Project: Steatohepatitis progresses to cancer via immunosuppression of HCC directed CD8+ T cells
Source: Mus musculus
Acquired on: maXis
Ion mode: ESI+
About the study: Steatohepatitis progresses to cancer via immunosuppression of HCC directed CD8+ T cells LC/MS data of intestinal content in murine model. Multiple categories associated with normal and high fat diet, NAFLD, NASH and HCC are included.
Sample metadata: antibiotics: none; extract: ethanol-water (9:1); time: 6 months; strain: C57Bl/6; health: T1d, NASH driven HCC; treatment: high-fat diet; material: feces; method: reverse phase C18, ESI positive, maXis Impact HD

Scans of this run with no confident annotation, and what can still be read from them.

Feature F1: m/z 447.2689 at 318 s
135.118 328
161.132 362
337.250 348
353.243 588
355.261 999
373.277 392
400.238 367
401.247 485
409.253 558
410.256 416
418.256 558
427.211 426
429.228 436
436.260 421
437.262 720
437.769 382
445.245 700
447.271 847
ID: Best ion formula, uncertain: C24H40NaO6+. A better scan would help confirm this.

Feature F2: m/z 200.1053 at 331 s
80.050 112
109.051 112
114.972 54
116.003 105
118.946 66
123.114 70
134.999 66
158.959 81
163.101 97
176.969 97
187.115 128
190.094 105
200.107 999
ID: Best ion formula, uncertain: C13H14NO+. A better scan would help confirm this.

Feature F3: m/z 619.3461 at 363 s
140.068 32 C5H11NNaO2+
148.075 75 C9H10NO+
202.082 362
203.082 31
283.180 35
313.154 82
315.167 526
315.737 26
316.168 95
325.153 38
327.169 219
328.168 35
357.279 67
447.237 23
617.118 22
617.230 23
617.330 191
619.345 999 C33H48N4NaO6+ (precursor)
ID: [M+Na]+ of C33H48N4O6; best candidate, uncertain: Stercobilinogen, CCC1C(=O)NC(Cc2[nH]c(Cc3[nH]c(CC4NC(=O)C(C)C4CC)c(C)c3CCC(=O)O)c(CCC(=O)O)c2C)C1C. Likely class: Tetrapyrroles and derivatives. (p = 0.66).
Chance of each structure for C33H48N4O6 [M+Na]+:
  Stercobilinogen, CCC1C(=O)NC(Cc2[nH]c(Cc3[nH]c(CC4NC(=O)C(C)C4CC)c(C)c3CCC(=O)O)c(CCC(=O)O)c2C)C1C 0.66
  something else 0.34
